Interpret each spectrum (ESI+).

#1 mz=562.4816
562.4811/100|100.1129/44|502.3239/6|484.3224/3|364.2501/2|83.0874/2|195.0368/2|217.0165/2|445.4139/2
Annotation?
Small ions: 100.1129 C6H14N+. Formula candidates: C35H64NO4+ 0.67. Eluted at 5.1 min.

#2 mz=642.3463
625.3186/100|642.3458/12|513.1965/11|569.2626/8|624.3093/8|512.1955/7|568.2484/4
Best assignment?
No confident match or formula. Eluted at 4.8 min.

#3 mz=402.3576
402.3588/100 (C23H48NO4+ precursor)|174.1503/18 (C9H20NO2+)|269.2462/17 (C17H33O2+ (loss of C6H15NO2))|290.0764/14|283.2621/9 (C18H35O2+ (loss of C5H13NO2))|175.1049/7|174.1677/5|342.1032/5|241.1831/4|257.0128/2
Best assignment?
Tentative composition C23H48NO4+. Estimated probability 0.72. Eluted at 3.2 min.

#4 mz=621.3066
621.3105/100 (C33H51O7P2+ precursor)|509.1852/28 (C25H35O7P2+ (loss of C8H16))|565.2436/20|561.3484/14|453.1224/9 (C21H27O7P2+ (loss of C12H24))|279.1132/6|223.0521/6 (C11H12O3P+)|335.1768/4|271.2065/4 (C19H27O+)|543.3472/3
Best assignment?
C33H51O7P2+; most likely C33H50O7P2 as [M+H]+. No structure assigned. Estimated probability 0.90. Eluted at 5.1 min.
Structure candidates for C33H50O7P2 [M+H]+, most likely first: CC(C)(C)c1ccc(OP2OCC3(CO2)COP(=O)(Oc2ccc(C(C)(C)C)cc2C(C)(C)C)OC3)c(C(C)(C)C)c1 (0.30); CC(C)(C)c1ccc(OP2(=O)OCC3(CO2)COP(=O)(c2ccc(C(C)(C)C)cc2C(C)(C)C)OC3)c(C(C)(C)C)c1 (in silico) (0.04); other (0.66)

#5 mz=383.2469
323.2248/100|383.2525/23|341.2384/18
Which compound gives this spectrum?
Mass differences fit C2H2O to 341.2384. Formula candidates: C19H35N4O2S+ 0.09. Eluted at 3.3 min.

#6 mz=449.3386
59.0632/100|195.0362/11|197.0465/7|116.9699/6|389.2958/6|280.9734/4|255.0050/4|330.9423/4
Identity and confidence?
Tentative composition C29H46NaO2+. Another ion of the same compound would help confirm this. Eluted at 5.0 min.

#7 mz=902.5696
625.5202/100|885.5487/16 (C47H82O13P+ (loss of NH3))|902.5822/15 (C47H85NO13P+ precursor)
Best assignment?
C47H85NO13P+; most likely C47H81O13P as [M+NH4]+. No structure assigned. Estimated probability 0.82. Eluted at 5.4 min.

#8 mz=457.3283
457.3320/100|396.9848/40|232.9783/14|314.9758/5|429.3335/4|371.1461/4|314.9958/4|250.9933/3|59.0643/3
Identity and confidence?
Tentative composition C27H46NaO4+. Another ion of the same compound would help confirm this. Eluted at 4.6 min.

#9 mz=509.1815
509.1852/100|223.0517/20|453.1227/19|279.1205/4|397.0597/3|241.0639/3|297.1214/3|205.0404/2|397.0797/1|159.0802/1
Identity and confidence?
Likely metal adduct ion. Estimated probability 0.66. Eluted at 4.8 min.

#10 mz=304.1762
113.0600/100 (C6H9O2+ (loss of C8H17NO4))|304.1780/37 (C14H26NO6+ precursor)|199.1770/12|287.1505/12 (C14H23O6+ (loss of NH3))|140.0009/6
Annotation?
[M+NH4]+ of C14H22O6; a weak lead is C=C(C)C(=O)OCCOCCOCCOC(=O)C(=C)C or something close to it. Likely class: Carboxylic acids and derivatives. Estimated probability 0.52. Eluted at 3.2 min.
Structure candidates for C14H22O6 [M+NH4]+, most likely first: C=C(C)C(=O)OCCOCCOCCOC(=O)C(=C)C (0.45); other (0.55)

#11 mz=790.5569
790.5574/100 (C42H81NO10P+ precursor)|184.0736/17 (C5H15NO4P+)|772.5480/11 (C42H79NO9P+ (loss of H2O))|690.4695/2 (C36H69NO9P+ (loss of C6H12O))|650.4356/1 (C33H65NO9P+ (loss of C9H16O))
What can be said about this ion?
Tentative composition C42H81NO10P+. Likely class: Glycerophospholipids. Estimated probability 0.90. Eluted at 3.7 min.

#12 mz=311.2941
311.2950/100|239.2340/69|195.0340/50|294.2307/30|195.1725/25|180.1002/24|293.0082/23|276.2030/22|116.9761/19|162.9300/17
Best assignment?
No annotation. Eluted at 4.0 min.

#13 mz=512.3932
435.3463/100 (C27H47O4+ (loss of C2H7NO2))|419.3511/96 (C27H47O3+ (loss of C2H7NO3))|407.3535/71 (C26H47O3+ (loss of C3H7NO3))|495.3748/61|417.3297/35|421.3678/31 (C27H49O3+ (loss of C2H5NO3))|327.2025/31 (C17H29NO5+•)|449.3645/28 (C28H49O4+ (loss of CH5NO2))|379.3506/19|375.3189/18
Annotation?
Tentative composition C29H54NO6+. Estimated probability 0.69. Eluted at 5.0 min.

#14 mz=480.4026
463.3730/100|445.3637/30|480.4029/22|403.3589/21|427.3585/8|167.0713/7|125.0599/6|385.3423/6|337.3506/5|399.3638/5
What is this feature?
Tentative composition C29H54NO4+. Another ion of the same compound would help confirm this. Eluted at 5.0 min.

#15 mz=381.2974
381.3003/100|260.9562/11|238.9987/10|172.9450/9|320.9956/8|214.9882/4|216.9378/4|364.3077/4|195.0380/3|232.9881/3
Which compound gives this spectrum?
Tentative composition C21H42NaO4+. Another ion of the same compound would help confirm this. Eluted at 3.8 min.

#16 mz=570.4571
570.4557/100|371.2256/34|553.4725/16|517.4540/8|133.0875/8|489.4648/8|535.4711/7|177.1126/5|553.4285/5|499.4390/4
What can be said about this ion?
Tentative composition C29H64NO9+. Eluted at 3.6 min.

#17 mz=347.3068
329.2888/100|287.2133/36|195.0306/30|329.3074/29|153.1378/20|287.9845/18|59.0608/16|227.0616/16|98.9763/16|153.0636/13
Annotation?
Tentative composition C20H44O2P+. A better scan would help confirm this. Much of the strong signal is not assigned to this ion. Eluted at 3.3 min.

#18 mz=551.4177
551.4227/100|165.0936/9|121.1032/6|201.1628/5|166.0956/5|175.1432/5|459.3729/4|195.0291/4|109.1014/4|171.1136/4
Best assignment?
Small ions: 109.1014 C8H13+. Eluted at 4.7 min.

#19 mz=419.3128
149.0229/100 (C8H5O3+)|314.9851/65|419.3119/63 (C26H43O4+ precursor)|275.1636/26 (C17H23O3+ (loss of C9H20O))|71.0872/24|127.1493/17 (C9H19+)|293.1706/17|153.0528/15|125.0616/15|85.1004/12 (C6H13+)
Which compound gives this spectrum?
Tentative composition C26H43O4+. Estimated probability 0.69. Eluted at 4.4 min.
Structure candidates for C26H42O4 [M+H]+, most likely first: Diisononyl phthalate, CC(C)CCCCCCOC(=O)c1ccccc1C(=O)OCCCCCCC(C)C (0.25); Bis(3,5,5-trimethylhexyl) phthalate, CC(CCOC(=O)c1ccccc1C(=O)OCCC(C)CC(C)(C)C)CC(C)(C)C (0.03); other (0.72)

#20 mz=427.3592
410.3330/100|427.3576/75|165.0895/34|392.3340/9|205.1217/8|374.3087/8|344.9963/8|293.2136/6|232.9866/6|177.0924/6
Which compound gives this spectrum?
Tentative composition C29H47O2+. A better scan would help confirm this. Eluted at 5.0 min.

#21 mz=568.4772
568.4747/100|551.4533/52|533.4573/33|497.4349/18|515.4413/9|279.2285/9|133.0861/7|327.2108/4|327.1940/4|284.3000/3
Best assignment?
Tentative composition C30H66NO8+. This spectrum alone may not be enough to confirm it. Eluted at 3.5 min.

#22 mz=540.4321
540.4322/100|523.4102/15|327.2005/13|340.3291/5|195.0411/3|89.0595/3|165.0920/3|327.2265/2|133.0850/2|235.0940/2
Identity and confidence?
Mass differences fit NH3 to 523.4102. Small ions: 89.0595 C4H9O2+. Eluted at 3.9 min.

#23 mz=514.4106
514.4078/100 (C29H56NO6+ precursor)|335.3292/91 (C23H43O+ (loss of C6H13NO5))|479.3723/77 (C29H51O5+ (loss of H2O + NH3))|317.3194/76 (C23H41+ (loss of C6H15NO6))|353.3410/74 (C23H45O2+ (loss of C6H11NO4))|419.3457/25|121.1032/13|177.1616/11|163.1471/10|261.2483/9
Annotation?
Tentative composition C29H56NO6+. Estimated probability 0.69. Eluted at 3.6 min.

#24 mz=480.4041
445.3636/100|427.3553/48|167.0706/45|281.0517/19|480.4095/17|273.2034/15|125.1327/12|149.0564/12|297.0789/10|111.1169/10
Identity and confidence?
Small ions: 125.1327 C9H17+, 111.1169 C8H15+. Eluted at 3.8 min.

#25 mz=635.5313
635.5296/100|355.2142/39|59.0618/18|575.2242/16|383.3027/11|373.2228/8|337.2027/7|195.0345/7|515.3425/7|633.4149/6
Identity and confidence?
Tentative composition C38H71N2O5+. Another ion of the same compound would help confirm this. Eluted at 3.1 min.

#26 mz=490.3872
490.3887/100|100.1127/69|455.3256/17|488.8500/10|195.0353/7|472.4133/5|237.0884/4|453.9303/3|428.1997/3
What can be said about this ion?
Small ions: 100.1127 C6H14N+. Formula candidates: C30H52NO4+ 0.11. Eluted at 3.6 min.

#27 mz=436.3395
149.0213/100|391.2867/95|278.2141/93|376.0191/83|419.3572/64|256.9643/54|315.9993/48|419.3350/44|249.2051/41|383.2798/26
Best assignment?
Tentative composition C26H46NO4+. A better scan would help confirm this. Eluted at 4.2 min.

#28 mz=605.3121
605.3126/100 (C33H51O6P2+ precursor)|411.0438/12|217.0177/7 (C8H11O3P2+)|399.1474/6 (C19H29O5P2+)|269.1323/5|225.0701/3|315.0919/2|213.0675/1 (C10H14O3P+)|485.2926/1|281.1263/1
Which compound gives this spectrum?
Tentative composition C33H51O6P2+. Estimated probability 0.59. Eluted at 4.7 min.

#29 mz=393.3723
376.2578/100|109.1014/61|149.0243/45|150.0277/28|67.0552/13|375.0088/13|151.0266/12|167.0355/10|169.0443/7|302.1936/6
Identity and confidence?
Small ions: 109.1014 C8H13+, 67.0552 C5H7+. Eluted at 4.7 min.

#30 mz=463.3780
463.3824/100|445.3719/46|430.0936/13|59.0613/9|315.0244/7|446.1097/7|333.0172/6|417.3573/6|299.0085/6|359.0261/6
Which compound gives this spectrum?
Tentative composition C29H51O4+. Eluted at 4.5 min.

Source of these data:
Sample origin: Homo sapiens
Study design: Plasma from patients with treatment-resistant depression undergoing electroconvulsive therapy was profiled by untargeted LC-MS. Samples were taken before the first ECT treatment and about 3 weeks later, before the tenth treatment, to look for biomarkers of treatment response.
Sample: method: QTOF positive mode; time: about 3 weeks, before tenth ECT; clinical group: treatment-resistant depression; material: blood plasma; treatment: electroconvulsive therapy
Project: Metabolomics Workbench ST000775 - GNPS - Michigan Biomarkers for Refractory Depression (Bluebird) metabolomics pilot study
